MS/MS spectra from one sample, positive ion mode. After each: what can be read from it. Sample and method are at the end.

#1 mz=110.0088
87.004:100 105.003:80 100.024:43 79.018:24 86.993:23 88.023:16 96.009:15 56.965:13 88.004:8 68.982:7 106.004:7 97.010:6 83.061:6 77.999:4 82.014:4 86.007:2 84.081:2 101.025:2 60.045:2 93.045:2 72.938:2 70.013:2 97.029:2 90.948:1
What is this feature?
Reads as magnesium adduct ion (MgC3H4NO2+). Elutes at 0.2 min.

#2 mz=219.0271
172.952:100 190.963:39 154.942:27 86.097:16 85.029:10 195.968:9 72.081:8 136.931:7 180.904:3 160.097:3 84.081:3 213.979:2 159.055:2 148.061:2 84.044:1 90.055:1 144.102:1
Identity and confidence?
No confident formula. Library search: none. Elutes at 0.3 min.

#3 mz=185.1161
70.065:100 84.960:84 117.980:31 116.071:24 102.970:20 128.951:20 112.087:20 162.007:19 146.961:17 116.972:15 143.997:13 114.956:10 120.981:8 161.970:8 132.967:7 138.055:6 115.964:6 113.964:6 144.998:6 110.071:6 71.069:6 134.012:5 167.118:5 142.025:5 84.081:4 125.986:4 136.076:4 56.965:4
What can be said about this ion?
Fragments with one fitting formula: 116.071 C5H10NO2+. No confident formula. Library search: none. Elutes at 0.3 min.

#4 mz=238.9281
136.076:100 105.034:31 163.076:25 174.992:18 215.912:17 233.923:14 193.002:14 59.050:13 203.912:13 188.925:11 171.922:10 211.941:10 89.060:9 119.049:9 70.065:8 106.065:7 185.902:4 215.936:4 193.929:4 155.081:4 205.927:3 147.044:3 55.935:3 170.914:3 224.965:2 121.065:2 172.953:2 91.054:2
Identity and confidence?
Reads as inorganic or metal-containing ion. This scan alone may not settle the call. Elutes at 0.4 min.

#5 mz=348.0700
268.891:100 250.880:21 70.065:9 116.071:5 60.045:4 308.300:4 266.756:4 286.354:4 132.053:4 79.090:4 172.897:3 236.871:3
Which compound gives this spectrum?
Best ion formula, uncertain: C11H19KNO9+. This ion alone may not settle the call. Much of the strong signal is not assigned to this ion. Elutes at 0.3 min.

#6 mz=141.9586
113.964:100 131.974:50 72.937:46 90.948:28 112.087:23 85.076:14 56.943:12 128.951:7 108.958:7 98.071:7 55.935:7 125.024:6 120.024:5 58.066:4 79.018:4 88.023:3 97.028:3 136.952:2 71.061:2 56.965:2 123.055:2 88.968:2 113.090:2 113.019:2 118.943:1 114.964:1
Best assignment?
Reads as inorganic or metal-containing ion. Elutes at 0.4 min.

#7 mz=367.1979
127.087:100[C6H11N2O+] 155.082:76[C7H11N2O2+] 70.065:72[C4H8N+] 213.123:58[C10H17N2O3+] 252.134:19[C12H18N3O3+] 367.197:8[precursor] 116.071:7[C5H10NO2+] 214.127:5 195.113:3 128.090:3 156.085:3 126.055:3 270.145:2 224.140:2 173.093:2 98.060:1 310.175:1 253.137:1
Which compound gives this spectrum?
Tentatively NCC(=O)N1CCCC1C(=O)N1CCCC1C(=O)N1CCCC1C(=O)O or a related isomer (C17H26N4O5, [M+H]+). Elutes at 0.4 min.
Chance of each structure for C17H26N4O5 [M+H]+: NCC(=O)N1CCCC1C(=O)N1CCCC1C(=O)N1CCCC1C(=O)O (65%); not listed (35%)

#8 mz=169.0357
169.036:100[precursor] 141.041:22[C4H5N4O2+ (loss of CO)] 126.030:20[C4H4N3O2+ (loss of HNCO)] 144.998:11 130.982:8 152.009:7 146.993:6 98.035:4[C3H4N3O+ (loss of C2HNO2)] 84.960:3 113.964:3 151.086:3 89.060:3 116.966:3 150.055:2 145.998:2 163.977:2 144.040:2 131.974:1 128.019:1 70.040:1 55.030:1[C2H3N2+] 119.951:1 99.019:1 86.956:1 126.055:1 152.069:1 90.948:1 85.963:1
Best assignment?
[M+H]+ of C5H4N4O3; probably Uric acid, O=c1[nH]c(=O)c2[nH]c(O)nc2[nH]1 or a near isomer. Elutes at 0.4 min.
Chance of each structure for C5H4N4O3 [M+H]+: Uric acid, O=c1[nH]c(=O)c2[nH]c(O)nc2[nH]1 (49%); 2,4-dihydro-1H-pyrazolo[4,3-d]pyrimidine-3,5,7-trione, O=c1[nH]c(=O)c2[nH][nH]c(=O)c2[nH]1 (6%); not listed (45%)

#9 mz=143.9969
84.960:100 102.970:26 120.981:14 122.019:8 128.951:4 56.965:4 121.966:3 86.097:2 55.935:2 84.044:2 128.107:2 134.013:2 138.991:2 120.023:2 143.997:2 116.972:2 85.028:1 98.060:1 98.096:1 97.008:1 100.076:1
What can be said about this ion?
Reads as inorganic or metal-containing ion. Elutes at 0.3 min.

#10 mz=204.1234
85.029:100[C4H5O2+] 204.123:40[precursor] 138.055:30[C7H8NO2+ (loss of C2H10O2)] 60.081:17[C3H10N+] 116.071:16[C5H10NO2+ (loss of C4H8O2)] 145.050:15[C6H9O4+ (loss of C3H9N)] 126.055:10[C6H8NO2+ (loss of C3H10O2)] 144.066:9[C6H10NO3+ (loss of C3H8O)] 84.045:7[C4H6NO+] 60.045:6[C2H6NO+] 101.017:6 144.102:5[C7H14NO2+ (loss of C2H4O2)] 70.066:5[C4H8N+] 180.992:4 168.066:3 98.060:3 86.097:3 72.081:3 96.044:3 128.951:2 181.989:2 86.032:2 186.075:2 146.961:2 117.074:2 139.058:2 84.081:1 97.029:1
Annotation?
Tentatively Acetylcarnitine, CC(=O)OC(CC(=O)O)C[N+](C)(C)C or a related isomer (C9H18NO4, [M]+). Elutes at 0.3 min.
Chance of each structure for C9H18NO4 [M+H]+: Acetylcarnitine, CC(=O)OC(CC(=O)O)C[N+](C)(C)C (30%); not listed (70%)

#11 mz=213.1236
70.065:100[C4H8N+] 213.124:39[precursor] 172.952:33 116.071:26[C5H10NO2+ (loss of C5H7NO)] 190.963:13 154.942:8 149.941:7 128.951:5 195.968:5 110.071:5 146.961:4 131.930:3 71.069:2 136.931:2 88.076:2 80.050:2
Which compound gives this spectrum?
C10H17N2O3+; most likely C10H16N2O3 as [M+H]+. No structure assigned. This scan alone may not settle the call. Elutes at 0.3 min.

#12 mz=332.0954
314.084:100[C11H17NNaO8+ (loss of H2O)] 332.095:70[precursor] 268.891:40 172.952:34 252.919:28 270.929:21 149.060:19[C9H9O2+] 296.073:14 226.068:13[C8H13NNaO5+] 272.074:12[C9H15NNaO7+ (loss of C2H4O2)] 190.963:11 154.942:11 250.880:7 143.032:7[C4H8NaO4+] 252.085:7[C10H15NNaO5+ (loss of CH4O4)] 176.032:4 228.085:4 211.059:4 234.073:4 230.935:4 314.121:3 315.085:3 142.948:3 70.065:3 210.074:3 118.086:2 188.925:2 212.925:2
What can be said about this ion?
Tentatively N-acetylneuraminate, CC(=O)NC1C(O)CC(O)(C(=O)O)OC1C(O)C(O)CO or a related isomer (C11H19NO9, [M+Na]+). Elutes at 0.3 min.
Chance of each structure for C11H19NO9 [M+Na]+: N-acetylneuraminate, CC(=O)NC1C(O)CC(O)(C(=O)O)OC1C(O)C(O)CO (14%); CC(=O)N(O)C1C(O)CC(O)(C(=O)O)OC1CC(O)CO (4%); not listed (82%)

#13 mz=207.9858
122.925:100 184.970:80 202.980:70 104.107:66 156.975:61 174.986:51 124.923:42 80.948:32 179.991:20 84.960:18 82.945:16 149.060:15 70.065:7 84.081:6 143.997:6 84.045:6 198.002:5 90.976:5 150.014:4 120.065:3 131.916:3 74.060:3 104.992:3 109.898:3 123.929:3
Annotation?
Reads as inorganic or metal-containing ion. Elutes at 0.2 min.

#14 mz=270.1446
127.087:100[C6H11N2O+] 70.065:56[C4H8N+] 155.082:56[C7H11N2O2+] 116.071:5[C5H10NO2+] 270.144:4[precursor] 213.124:4 137.046:3 128.090:2 110.071:1 156.085:1 125.023:1
Best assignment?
[M+H]+ of C12H19N3O4; probably Gly-Pro-Pro, NCC(=O)N1CCCC1C(=O)N1CCCC1C(=O)O or a near isomer. Elutes at 0.4 min.
Chance of each structure for C12H19N3O4 [M+H]+: Gly-Pro-Pro, NCC(=O)N1CCCC1C(=O)N1CCCC1C(=O)O (81%); not listed (19%)

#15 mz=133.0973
70.065:100[C4H8N+ (loss of CH5NO2)] 90.055:92[C3H8NO2+ (loss of C2H5N)] 116.071:52[C5H10NO2+ (loss of NH3)] 74.024:17[C2H4NO2+ (loss of C3H9N)] 88.039:11[C3H6NO2+ (loss of C2H7N)] 115.087:7[C5H11N2O+ (loss of H2O)] 86.097:7 91.058:7 87.055:3 71.069:3 133.096:2[precursor] 114.066:2 102.091:2 117.074:2 86.060:2 116.034:1 76.039:1 115.050:1 88.076:1
Annotation?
Likely Ornithine, NCCCC(N)C(=O)O (C5H12N2O2, [M+H]+). Class: Carboxylic acids and derivatives. Elutes at 0.3 min.
Chance of each structure for C5H12N2O2 [M+H]+: Ornithine, NCCCC(N)C(=O)O (75%); not listed (25%)

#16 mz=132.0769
90.055:100[C3H8NO2+ (loss of CH2N2)] 132.077:61[precursor] 86.097:38 70.065:22 116.071:11 98.984:5 87.055:3 90.903:3 114.091:3 88.023:3 114.066:3 72.937:2 72.081:2 91.058:2 69.070:2 113.964:2 122.019:2 86.060:2 115.050:1 115.087:1 74.931:1 56.965:1 97.029:1
Best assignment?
Likely Creatine, CN(CC(=O)O)C(=N)N (C4H9N3O2, [M+H]+). Class: Carboxylic acids and derivatives. Elutes at 0.3 min.
Chance of each structure for C4H9N3O2 [M+H]+: Creatine, CN(CC(=O)O)C(=N)N (88%); not listed (12%)

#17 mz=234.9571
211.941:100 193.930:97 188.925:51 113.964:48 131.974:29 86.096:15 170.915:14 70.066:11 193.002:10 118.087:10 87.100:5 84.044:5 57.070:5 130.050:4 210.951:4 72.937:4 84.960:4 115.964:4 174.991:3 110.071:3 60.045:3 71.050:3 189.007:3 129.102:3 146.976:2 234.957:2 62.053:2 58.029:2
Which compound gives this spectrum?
Reads as inorganic or metal-containing ion. Elutes at 0.3 min.

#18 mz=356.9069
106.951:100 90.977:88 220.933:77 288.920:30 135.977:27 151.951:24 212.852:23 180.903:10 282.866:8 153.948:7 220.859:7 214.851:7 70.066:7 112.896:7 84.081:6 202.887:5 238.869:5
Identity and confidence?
Reads as inorganic or metal-containing ion. Elutes at 0.2 min.

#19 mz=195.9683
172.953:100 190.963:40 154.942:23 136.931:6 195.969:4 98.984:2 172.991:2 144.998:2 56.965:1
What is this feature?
Reads as inorganic or metal-containing ion. Elutes at 0.3 min.

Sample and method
MS platform: Q Exactive
Run type: blank
Project: SEED - Saliva Dataset
